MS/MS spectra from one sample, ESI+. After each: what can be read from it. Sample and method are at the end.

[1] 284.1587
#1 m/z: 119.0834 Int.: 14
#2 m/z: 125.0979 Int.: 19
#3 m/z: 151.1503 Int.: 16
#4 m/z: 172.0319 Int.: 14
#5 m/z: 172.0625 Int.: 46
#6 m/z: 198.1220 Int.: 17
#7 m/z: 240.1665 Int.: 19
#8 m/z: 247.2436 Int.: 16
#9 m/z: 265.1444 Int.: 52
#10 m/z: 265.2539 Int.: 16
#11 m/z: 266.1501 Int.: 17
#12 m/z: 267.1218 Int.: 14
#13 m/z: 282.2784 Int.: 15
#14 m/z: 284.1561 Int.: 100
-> By mass alone: 125.0979 C8H13O+. RT 2.4 min.

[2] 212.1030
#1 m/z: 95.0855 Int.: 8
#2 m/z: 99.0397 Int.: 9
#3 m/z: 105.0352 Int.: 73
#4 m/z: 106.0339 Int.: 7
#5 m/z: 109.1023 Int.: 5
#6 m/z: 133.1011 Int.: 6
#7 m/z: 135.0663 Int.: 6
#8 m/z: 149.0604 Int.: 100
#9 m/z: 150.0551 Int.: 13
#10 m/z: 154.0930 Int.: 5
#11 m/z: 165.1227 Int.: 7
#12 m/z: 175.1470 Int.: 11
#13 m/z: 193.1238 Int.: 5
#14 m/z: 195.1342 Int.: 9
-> Formula candidates: C9H14N3O3+ (50% of fragment height). RT 3.9 min.

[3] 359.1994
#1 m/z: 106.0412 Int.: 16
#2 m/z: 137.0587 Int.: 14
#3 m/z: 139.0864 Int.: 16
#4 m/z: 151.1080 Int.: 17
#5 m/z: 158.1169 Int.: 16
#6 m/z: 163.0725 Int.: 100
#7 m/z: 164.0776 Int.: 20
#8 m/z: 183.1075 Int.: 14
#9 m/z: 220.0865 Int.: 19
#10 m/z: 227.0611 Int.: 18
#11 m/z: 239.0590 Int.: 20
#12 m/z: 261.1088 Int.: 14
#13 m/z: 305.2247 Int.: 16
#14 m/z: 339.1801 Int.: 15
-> No confident match or formula. RT 3.9 min.

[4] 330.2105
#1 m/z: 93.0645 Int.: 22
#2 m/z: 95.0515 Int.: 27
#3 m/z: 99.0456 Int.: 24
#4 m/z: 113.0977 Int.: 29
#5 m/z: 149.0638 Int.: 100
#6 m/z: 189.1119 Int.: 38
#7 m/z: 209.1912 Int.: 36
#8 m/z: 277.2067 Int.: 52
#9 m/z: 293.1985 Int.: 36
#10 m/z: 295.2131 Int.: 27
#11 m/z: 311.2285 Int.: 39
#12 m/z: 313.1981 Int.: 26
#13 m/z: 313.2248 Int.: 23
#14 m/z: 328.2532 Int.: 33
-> By mass alone: 113.0977 C7H13O+, 99.0456 C5H7O2+. RT 5.0 min.

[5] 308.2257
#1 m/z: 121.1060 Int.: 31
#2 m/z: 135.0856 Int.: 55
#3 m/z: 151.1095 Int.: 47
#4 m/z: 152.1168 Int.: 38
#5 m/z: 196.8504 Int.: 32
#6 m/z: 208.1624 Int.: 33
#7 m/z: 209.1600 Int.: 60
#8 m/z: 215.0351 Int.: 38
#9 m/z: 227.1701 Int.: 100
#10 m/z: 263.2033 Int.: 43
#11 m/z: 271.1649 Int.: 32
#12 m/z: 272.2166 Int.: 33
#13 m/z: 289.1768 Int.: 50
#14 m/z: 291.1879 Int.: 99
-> Mass differences fit CH3NO to 263.2033. RT 5.0 min.

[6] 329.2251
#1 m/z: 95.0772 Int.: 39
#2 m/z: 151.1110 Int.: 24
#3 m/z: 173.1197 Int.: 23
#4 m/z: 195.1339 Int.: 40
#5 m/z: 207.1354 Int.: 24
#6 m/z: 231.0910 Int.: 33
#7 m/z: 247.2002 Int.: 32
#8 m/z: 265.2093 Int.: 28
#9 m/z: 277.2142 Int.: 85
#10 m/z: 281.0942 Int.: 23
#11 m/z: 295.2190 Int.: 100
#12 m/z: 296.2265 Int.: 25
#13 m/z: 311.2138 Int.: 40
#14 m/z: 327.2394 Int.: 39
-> Mass differences fit H2O to 311.2138, CH2O2 + H2O to 265.2093. RT 5.2 min.

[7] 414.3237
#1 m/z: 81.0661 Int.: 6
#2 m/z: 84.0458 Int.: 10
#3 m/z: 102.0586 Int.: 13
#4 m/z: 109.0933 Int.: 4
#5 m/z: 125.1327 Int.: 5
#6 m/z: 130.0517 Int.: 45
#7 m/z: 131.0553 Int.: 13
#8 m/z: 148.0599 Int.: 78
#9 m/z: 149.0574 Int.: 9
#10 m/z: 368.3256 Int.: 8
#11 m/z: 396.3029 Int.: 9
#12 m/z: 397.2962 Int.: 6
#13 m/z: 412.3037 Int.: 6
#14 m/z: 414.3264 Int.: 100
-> [M+H]+ of C23H43NO5; a weak lead is Glu-C18:0, CCCCCCCCCCCCCCCCCC(=O)NC(CCC(=O)O)C(=O)O or something close to it. RT 7.0 min.
Fragment ions: 84.0458 = C4H6NO+; 125.1327 = C9H17+; 130.0517 = C5H8NO3+; 148.0599 = C5H10NO4+; 397.2962 = C23H41O5+ (loss of NH3); 414.3264 = C23H44NO5+ (precursor)
Ranked candidates for C23H43NO5 [M+H]+: Glu-C18:0, CCCCCCCCCCCCCCCCCC(=O)NC(CCC(=O)O)C(=O)O, p=43%; other, p=57%

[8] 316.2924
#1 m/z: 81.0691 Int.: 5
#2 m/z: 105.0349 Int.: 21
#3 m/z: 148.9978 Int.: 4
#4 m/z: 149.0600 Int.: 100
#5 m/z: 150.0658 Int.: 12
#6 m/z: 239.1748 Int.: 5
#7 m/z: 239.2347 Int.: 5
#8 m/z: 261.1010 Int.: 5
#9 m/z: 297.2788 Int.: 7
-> Ion formula C19H39O3+; adduct and structure open. The selected precursor is its M+1 isotope peak. RT 7.9 min.

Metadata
Organism: Homo sapiens
MS platform: maXis
Run details: method: reverse phase C18, positive ESI, maXis II; material: skin swab; treatment: decomposition of donor body outdoors; clinical group: deceased; extract: 80% methanol
Title: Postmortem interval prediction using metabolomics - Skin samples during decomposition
